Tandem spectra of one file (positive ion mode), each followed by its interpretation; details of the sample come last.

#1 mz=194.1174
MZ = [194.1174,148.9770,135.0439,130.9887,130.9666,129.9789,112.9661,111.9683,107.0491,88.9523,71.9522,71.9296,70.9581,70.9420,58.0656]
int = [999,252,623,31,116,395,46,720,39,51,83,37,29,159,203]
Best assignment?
The ion is C11H16NO2+. Retention 357 s.

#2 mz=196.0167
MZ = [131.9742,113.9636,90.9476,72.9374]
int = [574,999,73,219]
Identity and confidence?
Likely inorganic or metal-containing ion. Retention 363 s.

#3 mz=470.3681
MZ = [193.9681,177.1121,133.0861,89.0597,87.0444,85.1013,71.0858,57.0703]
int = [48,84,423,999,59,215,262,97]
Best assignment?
Tentatively CCCCCCCCCOCCOCCOCCOCCOCCOCCOCCO or a related isomer (C23H48O8, [M+NH4]+). Class: Organooxygen compounds. Retention 356 s.
Ranked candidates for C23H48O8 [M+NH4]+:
CCCCCCCCCOCCOCCOCCOCCOCCOCCOCCO, p=0.41
CCC(C)CCCCCOCCOCCOCCOCCOCCOCCOCCO (in silico), p=0.03
CC(C)CCCCCCOCCOCCOCCOCCOCCOCCOCCO (in silico), p=0.03
not listed, p=0.53
Assigned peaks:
m/z 57.0703 C4H9+
m/z 71.0858 C5H11+
m/z 85.1013 C6H13+
m/z 87.0444 C4H7O2+
m/z 89.0597 C4H9O2+
m/z 133.0861 C6H13O3+
m/z 177.1121 C8H17O4+

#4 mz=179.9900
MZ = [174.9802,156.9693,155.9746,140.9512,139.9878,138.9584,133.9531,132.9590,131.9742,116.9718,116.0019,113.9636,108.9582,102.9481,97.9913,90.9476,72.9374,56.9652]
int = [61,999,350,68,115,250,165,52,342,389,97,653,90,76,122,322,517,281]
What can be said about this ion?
Likely inorganic or metal-containing ion. Retention 351 s.

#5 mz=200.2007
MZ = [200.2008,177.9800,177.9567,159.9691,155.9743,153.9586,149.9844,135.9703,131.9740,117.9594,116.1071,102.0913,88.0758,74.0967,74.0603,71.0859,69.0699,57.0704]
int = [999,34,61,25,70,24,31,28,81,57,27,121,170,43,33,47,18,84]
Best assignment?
Tentatively Dodecanamide, CCCCCCCCCCCC(N)=O or a related isomer (C12H25NO, [M+H]+). Retention 358 s.
Ranked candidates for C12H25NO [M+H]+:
Dodecanamide, CCCCCCCCCCCC(N)=O, p=0.59
not listed, p=0.41
Assigned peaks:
m/z 57.0704 C4H9+
m/z 69.0699 C5H9+
m/z 71.0859 C5H11+
m/z 74.0603 C3H8NO+
m/z 74.0967 C4H12N+
m/z 88.0758 C4H10NO+
m/z 102.0913 C5H12NO+ (C7H14 lost)
m/z 116.1071 C6H14NO+ (C6H12 lost)
m/z 200.2008 C12H26NO+ precursor

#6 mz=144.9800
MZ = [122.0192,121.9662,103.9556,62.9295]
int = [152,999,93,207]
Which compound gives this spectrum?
Likely inorganic or metal-containing ion. Retention 363 s.

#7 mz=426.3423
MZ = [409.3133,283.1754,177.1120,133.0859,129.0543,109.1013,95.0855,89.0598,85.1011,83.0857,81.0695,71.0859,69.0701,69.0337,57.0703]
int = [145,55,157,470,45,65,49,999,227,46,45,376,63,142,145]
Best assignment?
Tentatively CCCCCCCCCOCCOCCOCCOCCOCCOCCO or a related isomer (C21H44O7, [M+NH4]+). Retention 355 s.
Ranked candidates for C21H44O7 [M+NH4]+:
CCCCCCCCCOCCOCCOCCOCCOCCOCCO, p=0.41
CCC(C)CCCCCOCCOCCOCCOCCOCCOCCO (in silico), p=0.03
not listed, p=0.56
Assigned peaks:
m/z 57.0703 C4H9+
m/z 69.0337 C4H5O+
m/z 69.0701 C5H9+
m/z 71.0859 C5H11+
m/z 81.0695 C6H9+
m/z 83.0857 C6H11+
m/z 85.1011 C6H13+
m/z 89.0598 C4H9O2+
m/z 95.0855 C7H11+
m/z 109.1013 C8H13+
m/z 129.0543 C6H9O3+
m/z 133.0859 C6H13O3+
m/z 177.1120 C8H17O4+
m/z 283.1754 C12H27O7+

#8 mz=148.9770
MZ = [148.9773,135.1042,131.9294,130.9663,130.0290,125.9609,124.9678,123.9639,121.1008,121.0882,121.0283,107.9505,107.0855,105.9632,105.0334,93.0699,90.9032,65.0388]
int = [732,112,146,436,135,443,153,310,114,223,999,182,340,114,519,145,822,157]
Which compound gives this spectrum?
Precursor loses H2O to 130.9663. No confident formula. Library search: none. Retention 368 s.

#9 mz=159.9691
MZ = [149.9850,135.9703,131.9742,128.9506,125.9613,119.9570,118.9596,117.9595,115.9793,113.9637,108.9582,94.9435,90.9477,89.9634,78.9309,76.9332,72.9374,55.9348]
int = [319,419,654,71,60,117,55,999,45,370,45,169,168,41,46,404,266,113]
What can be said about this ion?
Likely inorganic or metal-containing ion. Retention 363 s.

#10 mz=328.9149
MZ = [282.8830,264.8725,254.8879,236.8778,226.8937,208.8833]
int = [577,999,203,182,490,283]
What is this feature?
Likely inorganic or metal-containing ion. Retention 351 s.

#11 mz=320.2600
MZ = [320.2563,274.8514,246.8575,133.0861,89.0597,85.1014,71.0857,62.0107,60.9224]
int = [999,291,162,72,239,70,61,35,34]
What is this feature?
No confident formula. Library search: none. Retention 355 s.

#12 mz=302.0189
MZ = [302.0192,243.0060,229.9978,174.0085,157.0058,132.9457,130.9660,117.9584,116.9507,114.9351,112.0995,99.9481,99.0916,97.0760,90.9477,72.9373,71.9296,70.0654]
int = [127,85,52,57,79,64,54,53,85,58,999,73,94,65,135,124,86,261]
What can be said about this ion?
No confident formula. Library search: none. Retention 359 s.

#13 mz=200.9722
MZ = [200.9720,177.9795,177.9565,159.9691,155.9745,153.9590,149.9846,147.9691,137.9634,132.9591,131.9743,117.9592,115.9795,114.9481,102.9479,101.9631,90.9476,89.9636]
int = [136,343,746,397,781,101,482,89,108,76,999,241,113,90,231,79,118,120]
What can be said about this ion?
Likely inorganic or metal-containing ion. Retention 349 s.

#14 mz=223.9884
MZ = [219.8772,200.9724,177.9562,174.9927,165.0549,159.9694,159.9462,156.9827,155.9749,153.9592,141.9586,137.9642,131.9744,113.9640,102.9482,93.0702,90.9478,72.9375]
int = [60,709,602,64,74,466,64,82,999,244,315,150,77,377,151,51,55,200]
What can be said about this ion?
Likely inorganic or metal-containing ion. Retention 368 s.

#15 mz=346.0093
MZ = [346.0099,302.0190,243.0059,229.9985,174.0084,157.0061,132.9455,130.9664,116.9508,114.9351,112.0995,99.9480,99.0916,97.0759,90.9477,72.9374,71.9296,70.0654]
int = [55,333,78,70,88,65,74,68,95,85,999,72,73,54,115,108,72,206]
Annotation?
Reads as iron adduct ion (FeC10H14N2O8+). Retention 359 s.

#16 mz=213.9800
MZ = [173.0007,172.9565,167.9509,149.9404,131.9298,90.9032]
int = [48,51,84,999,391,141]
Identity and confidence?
Likely inorganic or metal-containing ion. Retention 350 s.

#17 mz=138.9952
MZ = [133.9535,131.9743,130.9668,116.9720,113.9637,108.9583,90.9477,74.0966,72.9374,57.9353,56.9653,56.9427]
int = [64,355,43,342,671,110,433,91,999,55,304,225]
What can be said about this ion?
Likely inorganic or metal-containing ion. Retention 353 s.

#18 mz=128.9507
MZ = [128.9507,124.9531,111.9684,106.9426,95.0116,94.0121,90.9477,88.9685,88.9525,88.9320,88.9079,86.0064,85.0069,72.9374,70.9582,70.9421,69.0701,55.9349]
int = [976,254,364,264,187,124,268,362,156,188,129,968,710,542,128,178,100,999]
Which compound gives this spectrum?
Likely inorganic or metal-containing ion. Retention 361 s.

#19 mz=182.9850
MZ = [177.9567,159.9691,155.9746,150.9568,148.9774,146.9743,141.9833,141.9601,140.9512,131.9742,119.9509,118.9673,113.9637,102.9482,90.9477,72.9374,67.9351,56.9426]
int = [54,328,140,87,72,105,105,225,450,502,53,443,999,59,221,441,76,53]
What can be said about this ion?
Likely inorganic or metal-containing ion. Retention 347 s.

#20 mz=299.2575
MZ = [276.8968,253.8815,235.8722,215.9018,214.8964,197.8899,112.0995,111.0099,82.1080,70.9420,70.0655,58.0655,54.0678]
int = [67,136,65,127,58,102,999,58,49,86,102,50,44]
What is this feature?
No confident formula. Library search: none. Retention 359 s.

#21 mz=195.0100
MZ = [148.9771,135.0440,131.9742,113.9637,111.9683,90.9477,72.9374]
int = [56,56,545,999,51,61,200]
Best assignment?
Likely inorganic or metal-containing ion. Retention 365 s.

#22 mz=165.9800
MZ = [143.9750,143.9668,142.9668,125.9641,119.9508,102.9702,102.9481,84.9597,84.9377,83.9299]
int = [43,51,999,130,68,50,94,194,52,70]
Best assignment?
Likely inorganic or metal-containing ion. Retention 348 s.

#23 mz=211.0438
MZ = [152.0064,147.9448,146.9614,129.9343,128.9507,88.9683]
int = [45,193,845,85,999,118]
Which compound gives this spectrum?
Likely inorganic or metal-containing ion. Retention 364 s.

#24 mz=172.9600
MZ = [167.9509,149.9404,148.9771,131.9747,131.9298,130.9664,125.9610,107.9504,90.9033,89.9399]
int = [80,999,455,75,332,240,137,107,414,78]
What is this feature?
Likely inorganic or metal-containing ion. Retention 350 s.

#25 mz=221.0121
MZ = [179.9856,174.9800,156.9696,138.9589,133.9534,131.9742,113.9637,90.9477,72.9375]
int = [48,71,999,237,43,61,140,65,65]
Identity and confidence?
Likely inorganic or metal-containing ion. Retention 368 s.

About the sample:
Source: Rattus norvegicus
Acquired on: Q Exactive
Preparation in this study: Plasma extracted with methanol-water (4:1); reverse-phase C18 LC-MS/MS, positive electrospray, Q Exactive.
Light cycle: normal light-dark
Strain: Sprague-Dawley
Latitude and longitude as deposited: 40.10 N, 102.50 W
Method: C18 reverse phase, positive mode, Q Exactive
Material: blood plasma
Time: day 60
Treatment: control diet
Extract: methanol-water (4:1)
Project: ONR Primary - Rat - plasma
